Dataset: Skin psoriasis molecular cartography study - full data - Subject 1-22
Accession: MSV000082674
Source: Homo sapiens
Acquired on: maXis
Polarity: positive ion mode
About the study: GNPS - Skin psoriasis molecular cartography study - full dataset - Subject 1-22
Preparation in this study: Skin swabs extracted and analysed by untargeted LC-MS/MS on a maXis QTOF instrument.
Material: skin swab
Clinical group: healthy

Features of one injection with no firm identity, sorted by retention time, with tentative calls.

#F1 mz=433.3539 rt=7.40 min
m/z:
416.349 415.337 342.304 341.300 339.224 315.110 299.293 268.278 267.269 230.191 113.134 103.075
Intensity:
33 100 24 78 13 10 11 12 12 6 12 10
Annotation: Best ion formula, uncertain: C24H49O6+. A better scan would help confirm this.

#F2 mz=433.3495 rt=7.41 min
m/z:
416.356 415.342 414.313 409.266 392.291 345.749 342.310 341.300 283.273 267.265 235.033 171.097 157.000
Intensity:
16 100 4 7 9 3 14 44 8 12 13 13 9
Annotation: Best ion formula, uncertain: C24H49O6+. A better scan would help confirm this.

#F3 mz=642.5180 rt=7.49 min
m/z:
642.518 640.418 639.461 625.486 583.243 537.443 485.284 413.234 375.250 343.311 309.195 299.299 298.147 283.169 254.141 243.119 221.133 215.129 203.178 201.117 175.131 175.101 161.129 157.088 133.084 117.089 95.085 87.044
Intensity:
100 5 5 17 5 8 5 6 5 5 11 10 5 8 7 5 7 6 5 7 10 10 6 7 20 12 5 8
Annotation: Best ion formula, uncertain: C33H72NO10+. A better scan would help confirm this.

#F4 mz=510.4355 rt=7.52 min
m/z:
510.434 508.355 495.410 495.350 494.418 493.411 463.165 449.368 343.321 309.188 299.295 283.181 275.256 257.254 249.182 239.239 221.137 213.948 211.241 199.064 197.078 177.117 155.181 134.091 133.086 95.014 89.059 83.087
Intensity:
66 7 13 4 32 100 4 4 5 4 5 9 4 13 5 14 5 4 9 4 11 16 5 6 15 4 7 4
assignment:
[C27H60NO7+ (precursor)] - - - - [C27H57O7+ loss of NH3] - - - - - - [C16H35O3+] - - - - - [C15H31+] - - - - - - - - -
Annotation: Best ion formula, uncertain: C27H60NO7+. Another ion of the same compound would help confirm this.

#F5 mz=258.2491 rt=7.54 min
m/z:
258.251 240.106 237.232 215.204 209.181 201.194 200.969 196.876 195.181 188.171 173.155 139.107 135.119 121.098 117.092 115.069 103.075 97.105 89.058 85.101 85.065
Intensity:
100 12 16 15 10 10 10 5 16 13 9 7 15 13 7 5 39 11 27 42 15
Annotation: No confident match or formula.

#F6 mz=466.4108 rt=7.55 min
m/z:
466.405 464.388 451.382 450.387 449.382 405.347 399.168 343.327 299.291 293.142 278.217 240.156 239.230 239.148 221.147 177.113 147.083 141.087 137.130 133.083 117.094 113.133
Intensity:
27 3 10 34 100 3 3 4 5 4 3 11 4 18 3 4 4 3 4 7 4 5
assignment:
[C25H56NO6+ (precursor)] - - - [C25H53O6+ loss of NH3] - - - - - - - - [C10H23O6+] - - - - - - - [C8H17+]
Annotation: Best ion formula, uncertain: C25H56NO6+. Another ion of the same compound would help confirm this.

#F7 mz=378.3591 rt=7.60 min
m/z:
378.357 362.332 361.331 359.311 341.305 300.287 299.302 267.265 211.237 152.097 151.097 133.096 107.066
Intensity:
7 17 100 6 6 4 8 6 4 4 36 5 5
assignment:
[C21H48NO4+ (precursor)] - [C21H45O4+ loss of NH3] - - - - - - - [C6H15O4+] - -
Annotation: C21H48NO4+; most likely C21H44O4 as [M+NH4]+. No structure assigned. A better scan would help confirm this.
Possible structures for C21H44O4 [M+NH4]+ (probability): 2-[2-(2-pentadecoxyethoxy)ethoxy]ethanol, CCCCCCCCCCCCCCCOCCOCCOCCO (0.41); CCC(C)CCCCCCCCCCCOCCOCCOCCO (in silico) (0.03); something else (0.56)

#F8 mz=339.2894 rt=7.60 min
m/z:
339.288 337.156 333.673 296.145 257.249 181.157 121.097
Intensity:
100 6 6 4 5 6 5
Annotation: Best ion formula, uncertain: C19H40NaO3+. Another ion of the same compound would help confirm this.
